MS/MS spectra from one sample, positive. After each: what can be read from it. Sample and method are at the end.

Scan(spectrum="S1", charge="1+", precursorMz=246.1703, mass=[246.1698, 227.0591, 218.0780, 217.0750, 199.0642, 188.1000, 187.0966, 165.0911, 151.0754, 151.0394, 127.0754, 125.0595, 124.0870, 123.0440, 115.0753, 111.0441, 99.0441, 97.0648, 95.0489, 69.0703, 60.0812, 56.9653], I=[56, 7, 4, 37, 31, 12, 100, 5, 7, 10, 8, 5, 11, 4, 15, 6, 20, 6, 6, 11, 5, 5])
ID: C12H24NO4+; most likely C12H24NO4 as [M]+. No structure assigned. Retention time: 66 s.
Candidates for C12H24NO4 [M]+, with the chance of each: 0.12 2-(6-carboxyhexanoyloxy)ethyl-trimethylazanium, C[N+](C)(C)CCOC(=O)CCCCCC(=O)O (in silico); 0.88 none of these
Fragment ions: 246.1698: C12H24NO4+ (precursor); 187.0966: C9H15O4+ loss of C3H9N; 165.0911: C10H13O2+ loss of C2H11NO2; 151.0754: C9H11O2+ loss of C3H13NO2; 127.0754: C7H11O2+; 125.0595: C7H9O2+; 123.0440: C7H7O2+; 115.0753: C6H11O2+; 111.0441: C6H7O2+; 99.0441: C5H7O2+; 97.0648: C6H9O+; 95.0489: C6H7O+; 69.0703: C5H9+; 60.0812: C3H10N+

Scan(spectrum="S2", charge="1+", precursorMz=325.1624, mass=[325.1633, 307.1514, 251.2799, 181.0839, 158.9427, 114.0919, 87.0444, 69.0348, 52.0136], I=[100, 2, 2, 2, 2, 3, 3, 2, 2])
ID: Best ion formula, uncertain: C15H26NaO6+. This scan alone may not settle the call. Retention time: 71 s.

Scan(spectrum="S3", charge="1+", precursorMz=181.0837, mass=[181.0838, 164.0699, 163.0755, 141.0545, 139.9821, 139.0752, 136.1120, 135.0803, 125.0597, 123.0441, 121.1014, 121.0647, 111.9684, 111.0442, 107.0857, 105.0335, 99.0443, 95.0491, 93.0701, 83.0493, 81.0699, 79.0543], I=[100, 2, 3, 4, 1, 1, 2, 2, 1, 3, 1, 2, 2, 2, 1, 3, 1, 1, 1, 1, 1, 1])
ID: Best ion formula, uncertain: C8H14NaO3+. Retention time: 71 s.

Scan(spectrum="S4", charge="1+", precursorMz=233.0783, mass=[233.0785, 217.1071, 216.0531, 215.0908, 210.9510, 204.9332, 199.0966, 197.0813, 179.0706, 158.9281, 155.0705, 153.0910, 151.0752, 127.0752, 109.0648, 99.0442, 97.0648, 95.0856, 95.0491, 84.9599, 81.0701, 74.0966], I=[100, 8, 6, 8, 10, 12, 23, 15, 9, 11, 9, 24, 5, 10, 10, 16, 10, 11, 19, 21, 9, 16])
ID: Best ion formula, uncertain: C11H14NaO4+. This scan alone may not settle the call. Retention time: 71 s.
Fragment ions: 233.0785: C11H14NaO4+ (precursor); 197.0813: C10H13O4+ loss of CHNa; 179.0706: C10H11O3+ loss of CH3NaO; 155.0705: C8H11O3+ loss of C3H3NaO; 153.0910: C9H13O2+ loss of C2HNaO2; 151.0752: C9H11O2+ loss of C2H3NaO2; 127.0752: C7H11O2+; 109.0648: C7H9O+; 99.0442: C5H7O2+; 97.0648: C6H9O+; 95.0856: C7H11+; 95.0491: C6H7O+; 81.0701: C6H9+

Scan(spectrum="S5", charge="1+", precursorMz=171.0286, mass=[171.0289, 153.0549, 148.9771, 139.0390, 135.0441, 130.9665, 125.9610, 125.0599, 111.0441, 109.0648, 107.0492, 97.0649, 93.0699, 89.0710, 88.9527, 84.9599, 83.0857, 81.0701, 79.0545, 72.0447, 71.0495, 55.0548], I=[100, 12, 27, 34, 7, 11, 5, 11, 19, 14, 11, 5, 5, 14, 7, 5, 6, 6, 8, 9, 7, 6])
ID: Best ion formula, uncertain: C7H7O5+. This scan alone may not settle the call. Retention time: 66 s.

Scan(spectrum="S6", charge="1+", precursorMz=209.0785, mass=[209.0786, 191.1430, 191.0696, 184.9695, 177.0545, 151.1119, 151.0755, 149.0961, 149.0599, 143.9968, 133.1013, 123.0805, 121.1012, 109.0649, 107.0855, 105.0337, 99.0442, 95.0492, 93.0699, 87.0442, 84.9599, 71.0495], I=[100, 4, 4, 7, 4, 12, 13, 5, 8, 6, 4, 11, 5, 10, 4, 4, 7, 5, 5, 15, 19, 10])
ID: C9H14NaO4+; most likely C9H14O4 as [M+Na]+. No structure assigned. This ion alone may not settle the call. Retention time: 75 s.
Fragment ions: 209.0786: C9H14NaO4+ (precursor); 151.0755: C9H11O2+ loss of H3NaO2; 149.0599: C9H9O2+ loss of H5NaO2; 123.0805: C8H11O+ loss of CH3NaO3; 109.0649: C7H9O+; 107.0855: C8H11+; 105.0337: C7H5O+; 99.0442: C5H7O2+; 95.0492: C6H7O+; 93.0699: C7H9+; 87.0442: C4H7O2+; 71.0495: C4H7O+

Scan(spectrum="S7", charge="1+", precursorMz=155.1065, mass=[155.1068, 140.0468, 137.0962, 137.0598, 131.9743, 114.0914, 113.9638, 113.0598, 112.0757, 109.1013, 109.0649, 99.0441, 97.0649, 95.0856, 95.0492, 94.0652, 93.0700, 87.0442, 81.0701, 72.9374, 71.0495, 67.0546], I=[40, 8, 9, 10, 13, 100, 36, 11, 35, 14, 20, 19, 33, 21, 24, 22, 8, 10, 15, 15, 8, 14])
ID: C9H15O2+; most likely C9H14O2 as [M+H]+. No structure assigned. Retention time: 67 s.

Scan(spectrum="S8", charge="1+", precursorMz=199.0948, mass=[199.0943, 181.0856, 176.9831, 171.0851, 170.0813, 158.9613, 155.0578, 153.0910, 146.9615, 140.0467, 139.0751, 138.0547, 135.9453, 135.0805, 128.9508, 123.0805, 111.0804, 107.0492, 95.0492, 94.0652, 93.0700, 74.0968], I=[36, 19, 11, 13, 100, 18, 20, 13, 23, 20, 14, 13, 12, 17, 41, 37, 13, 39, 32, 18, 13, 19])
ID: By mass alone: 94.0652 C6H8N+, 93.0700 C7H9+. Retention time: 75 s.

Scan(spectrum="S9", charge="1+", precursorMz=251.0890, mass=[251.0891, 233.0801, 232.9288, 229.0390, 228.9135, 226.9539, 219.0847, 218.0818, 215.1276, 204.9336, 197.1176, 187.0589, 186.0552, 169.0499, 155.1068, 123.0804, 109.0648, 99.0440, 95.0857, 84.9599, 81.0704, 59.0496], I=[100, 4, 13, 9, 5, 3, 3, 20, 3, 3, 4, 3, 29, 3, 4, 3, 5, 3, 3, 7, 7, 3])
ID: Best ion formula, uncertain: C11H16NaO5+. This scan alone may not settle the call. Retention time: 73 s.

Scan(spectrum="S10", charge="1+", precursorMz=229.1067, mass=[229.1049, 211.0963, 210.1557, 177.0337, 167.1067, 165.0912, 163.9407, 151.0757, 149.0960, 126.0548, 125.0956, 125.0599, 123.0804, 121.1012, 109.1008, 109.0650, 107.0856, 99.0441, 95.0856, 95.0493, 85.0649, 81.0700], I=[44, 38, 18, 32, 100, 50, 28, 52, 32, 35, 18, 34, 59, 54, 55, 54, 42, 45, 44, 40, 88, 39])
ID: C11H17O5+; most likely C11H16O5 as [M+H]+. No structure assigned. This scan alone may not settle the call. Retention time: 75 s.
Fragment ions: 229.1049: C11H17O5+ (precursor); 211.0963: C11H15O4+ loss of H2O; 167.1067: C10H15O2+ loss of CH2O3; 165.0912: C10H13O2+ loss of CH2O2 + H2O; 151.0757: C9H11O2+ loss of C2H6O3; 149.0960: C10H13O+ loss of CH4O4; 125.0956: C8H13O+; 125.0599: C7H9O2+; 123.0804: C8H11O+; 121.1012: C9H13+; 109.1008: C8H13+; 109.0650: C7H9O+; 107.0856: C8H11+; 99.0441: C5H7O2+; 95.0856: C7H11+; 95.0493: C6H7O+; 85.0649: C5H9O+; 81.0700: C6H9+

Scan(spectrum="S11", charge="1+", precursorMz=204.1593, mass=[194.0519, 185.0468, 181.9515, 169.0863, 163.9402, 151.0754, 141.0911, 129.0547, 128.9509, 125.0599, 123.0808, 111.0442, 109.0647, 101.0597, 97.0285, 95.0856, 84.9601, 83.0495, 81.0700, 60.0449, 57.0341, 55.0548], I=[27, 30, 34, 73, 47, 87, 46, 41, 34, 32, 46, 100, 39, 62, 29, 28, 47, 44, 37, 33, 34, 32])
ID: Best ion formula, uncertain: C10H22NO3+. Retention time: 67 s.
Fragment ions: 141.0911: C8H13O2+ loss of C2H9NO; 123.0808: C8H11O+ loss of C2H11NO2; 111.0442: C6H7O2+ loss of C4H15NO; 109.0647: C7H9O+ loss of C3H13NO2; 101.0597: C5H9O2+; 97.0285: C5H5O2+; 95.0856: C7H11+; 83.0495: C5H7O+; 81.0700: C6H9+; 57.0341: C3H5O+; 55.0548: C4H7+

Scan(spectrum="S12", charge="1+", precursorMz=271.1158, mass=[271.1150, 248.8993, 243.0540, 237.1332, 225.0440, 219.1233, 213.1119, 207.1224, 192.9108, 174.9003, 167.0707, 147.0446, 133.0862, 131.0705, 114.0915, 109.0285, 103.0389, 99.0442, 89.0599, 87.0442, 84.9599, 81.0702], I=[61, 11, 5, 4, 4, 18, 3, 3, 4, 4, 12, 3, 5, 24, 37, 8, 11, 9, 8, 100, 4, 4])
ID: Best ion formula, uncertain: C11H20NaO6+. This ion alone may not settle the call. Retention time: 74 s.
Fragment ions: 271.1150: C11H20NaO6+ (precursor); 219.1233: C10H19O5+ loss of CHNaO; 167.0707: C9H11O3+; 133.0862: C6H13O3+; 131.0705: C6H11O3+; 109.0285: C6H5O2+; 103.0389: C4H7O3+; 99.0442: C5H7O2+; 89.0599: C4H9O2+; 87.0442: C4H7O2+

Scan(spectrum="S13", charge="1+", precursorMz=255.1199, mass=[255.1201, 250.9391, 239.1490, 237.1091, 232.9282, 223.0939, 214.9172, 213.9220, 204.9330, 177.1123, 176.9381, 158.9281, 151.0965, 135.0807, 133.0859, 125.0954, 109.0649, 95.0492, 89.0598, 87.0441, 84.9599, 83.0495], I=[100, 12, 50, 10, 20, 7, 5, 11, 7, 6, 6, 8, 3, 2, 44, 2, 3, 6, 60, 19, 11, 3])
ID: C11H20NaO5+; most likely C11H20O5 as [M+Na]+. No structure assigned. This scan alone may not settle the call. Retention time: 73 s.
Fragment ions: 255.1201: C11H20NaO5+ (precursor); 237.1091: C11H18NaO4+ loss of H2O; 223.0939: C10H16NaO4+ loss of CH4O; 177.1123: C8H17O4+ loss of C3H3NaO; 151.0965: C6H15O4+; 135.0807: C9H11O+; 133.0859: C6H13O3+; 109.0649: C7H9O+; 95.0492: C6H7O+; 89.0598: C4H9O2+; 87.0441: C4H7O2+; 83.0495: C5H7O+

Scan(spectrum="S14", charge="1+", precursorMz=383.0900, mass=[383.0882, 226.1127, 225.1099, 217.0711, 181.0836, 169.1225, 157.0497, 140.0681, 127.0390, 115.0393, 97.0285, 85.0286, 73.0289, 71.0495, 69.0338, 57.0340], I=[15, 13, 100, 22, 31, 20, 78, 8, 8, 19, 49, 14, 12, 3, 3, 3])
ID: By mass alone: 115.0393 C5H7O3+, 85.0286 C4H5O2+, 73.0289 C3H5O2+. Retention time: 71 s.

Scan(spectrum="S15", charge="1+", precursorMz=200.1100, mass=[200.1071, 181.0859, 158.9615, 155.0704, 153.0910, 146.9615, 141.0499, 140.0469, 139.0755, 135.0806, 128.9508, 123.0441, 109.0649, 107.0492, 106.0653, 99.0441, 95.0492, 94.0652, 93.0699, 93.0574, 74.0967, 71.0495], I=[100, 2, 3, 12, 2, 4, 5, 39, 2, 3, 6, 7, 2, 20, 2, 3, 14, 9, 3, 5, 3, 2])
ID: By mass alone: 94.0652 C6H8N+, 93.0699 C7H9+, 74.0967 C4H12N+, 71.0495 C4H7O+. Retention time: 67 s.

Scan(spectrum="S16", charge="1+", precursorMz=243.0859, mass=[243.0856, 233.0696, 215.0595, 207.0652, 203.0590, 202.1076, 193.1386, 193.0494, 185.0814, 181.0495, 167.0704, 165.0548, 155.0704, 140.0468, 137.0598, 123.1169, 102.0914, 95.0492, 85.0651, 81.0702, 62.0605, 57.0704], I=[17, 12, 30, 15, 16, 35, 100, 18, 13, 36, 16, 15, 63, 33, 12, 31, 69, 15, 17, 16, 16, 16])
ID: C11H15O6+; most likely C11H14O6 as [M+H]+. No structure assigned. Class: Organooxygen compounds. This scan alone may not settle the call. Retention time: 69 s.
Candidates for C11H14O6 [M+H]+, with the chance of each: 0.37 2,3-dihydroxy-1-(4-hydroxy-3,5-dimethoxyphenyl)propan-1-one, COc1cc(C(=O)C(O)CO)cc(OC)c1O; 0.03 methyl 2-hydroxy-2-(4-hydroxy-3,5-dimethoxyphenyl)acetate, COC(=O)C(O)c1cc(OC)c(O)c(OC)c1; 0.60 none of these
Fragment ions: 243.0856: C11H15O6+ (precursor); 207.0652: C11H11O4+ loss of 2 H2O; 193.0494: C10H9O4+ loss of CH6O2; 185.0814: C9H13O4+ loss of C2H2O2; 181.0495: C9H9O4+ loss of C2H6O2; 167.0704: C9H11O3+ loss of C2H4O3; 165.0548: C9H9O3+ loss of C2H6O3; 155.0704: C8H11O3+ loss of C3H4O3; 140.0468: C7H8O3+•; 137.0598: C8H9O2+; 95.0492: C6H7O+; 85.0651: C5H9O+; 81.0702: C6H9+; 57.0704: C4H9+

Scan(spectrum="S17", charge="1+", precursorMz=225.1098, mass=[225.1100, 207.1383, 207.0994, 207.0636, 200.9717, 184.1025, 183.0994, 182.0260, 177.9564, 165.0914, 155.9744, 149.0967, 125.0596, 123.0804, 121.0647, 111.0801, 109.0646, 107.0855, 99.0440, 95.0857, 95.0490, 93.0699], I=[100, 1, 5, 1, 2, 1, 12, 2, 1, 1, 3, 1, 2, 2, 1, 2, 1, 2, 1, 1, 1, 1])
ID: C10H18NaO4+; most likely C10H18O4 as [M+Na]+. No structure assigned. This scan alone may not settle the call. Retention time: 63 s.
Fragment ions: 225.1100: C10H18NaO4+ (precursor); 207.0994: C10H16NaO3+ loss of H2O; 183.0994: C8H16NaO3+ loss of C2H2O; 165.0914: C10H13O2+ loss of H5NaO2; 149.0967: C10H13O+ loss of H5NaO3; 125.0596: C7H9O2+; 123.0804: C8H11O+; 121.0647: C8H9O+; 111.0801: C7H11O+; 109.0646: C7H9O+; 107.0855: C8H11+; 99.0440: C5H7O2+; 95.0857: C7H11+; 95.0490: C6H7O+; 93.0699: C7H9+

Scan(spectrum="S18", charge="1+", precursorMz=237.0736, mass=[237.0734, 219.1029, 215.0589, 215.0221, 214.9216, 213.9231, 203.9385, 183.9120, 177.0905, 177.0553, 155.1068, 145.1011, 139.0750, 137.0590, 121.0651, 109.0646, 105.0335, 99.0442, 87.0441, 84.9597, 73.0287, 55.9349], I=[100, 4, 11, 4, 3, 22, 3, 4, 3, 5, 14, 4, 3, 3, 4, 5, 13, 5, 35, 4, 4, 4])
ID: C10H14NaO5+; most likely C10H14O5 as [M+Na]+. No structure assigned. Retention time: 74 s.

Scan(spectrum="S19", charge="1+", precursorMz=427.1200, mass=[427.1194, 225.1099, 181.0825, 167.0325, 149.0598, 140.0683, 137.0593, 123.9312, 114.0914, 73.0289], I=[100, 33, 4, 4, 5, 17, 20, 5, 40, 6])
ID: C17H24NaO11+; most likely C17H24O11 as [M+Na]+. No structure assigned. This ion alone may not settle the call. Retention time: 71 s.
Fragment ions: 427.1194: C17H24NaO11+ (precursor); 225.1099: C10H18NaO4+; 167.0325: C6H8NaO4+; 149.0598: C9H9O2+; 137.0593: C8H9O2+; 73.0289: C3H5O2+

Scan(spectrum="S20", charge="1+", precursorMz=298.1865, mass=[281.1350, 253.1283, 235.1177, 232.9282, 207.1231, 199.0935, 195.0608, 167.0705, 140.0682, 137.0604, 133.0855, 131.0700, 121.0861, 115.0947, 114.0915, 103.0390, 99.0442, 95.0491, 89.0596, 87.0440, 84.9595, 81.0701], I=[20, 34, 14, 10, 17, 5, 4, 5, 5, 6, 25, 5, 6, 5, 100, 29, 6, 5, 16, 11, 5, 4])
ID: Best ion formula, uncertain: C12H28NO7+. This scan alone may not settle the call. Retention time: 68 s.
Fragment ions: 253.1283: C10H21O7+ loss of C2H7N; 235.1177: C10H19O6+ loss of C2H9NO; 207.1231: C9H19O5+ loss of C3H9NO2; 167.0705: C9H11O3+; 137.0604: C8H9O2+; 133.0855: C6H13O3+; 131.0700: C6H11O3+; 121.0861: C5H13O3+; 103.0390: C4H7O3+; 99.0442: C5H7O2+; 95.0491: C6H7O+; 89.0596: C4H9O2+; 87.0440: C4H7O2+; 81.0701: C6H9+

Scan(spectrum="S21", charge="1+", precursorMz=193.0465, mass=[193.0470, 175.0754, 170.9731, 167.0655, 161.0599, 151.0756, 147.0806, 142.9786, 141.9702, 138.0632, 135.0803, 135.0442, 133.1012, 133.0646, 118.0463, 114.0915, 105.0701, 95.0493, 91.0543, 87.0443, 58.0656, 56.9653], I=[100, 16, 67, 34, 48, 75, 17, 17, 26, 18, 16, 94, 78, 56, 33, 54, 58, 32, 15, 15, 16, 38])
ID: Best ion formula, uncertain: C8H10NaO4+. Some main peaks are unassigned, so the spectrum may be mixed. Retention time: 65 s.

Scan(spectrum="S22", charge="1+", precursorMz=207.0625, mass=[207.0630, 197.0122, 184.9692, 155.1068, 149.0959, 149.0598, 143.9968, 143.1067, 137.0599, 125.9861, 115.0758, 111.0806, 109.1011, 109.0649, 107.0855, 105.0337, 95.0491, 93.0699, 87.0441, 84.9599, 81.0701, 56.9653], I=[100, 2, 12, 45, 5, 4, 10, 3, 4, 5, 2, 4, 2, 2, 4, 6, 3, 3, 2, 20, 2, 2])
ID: Ion formula C9H12NaO4+; adduct and structure open. This ion alone may not settle the call. Retention time: 65 s.

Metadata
Sample origin: Homo sapiens
Acquired on: Q Exactive
This injection: extract: ethanol-water (9:1); time: day 4; method: C18 reverse phase, positive ESI, Q Exactive; material: arm skin swab
Keywords: SEED, untargeted metabolomics, fecal
Repository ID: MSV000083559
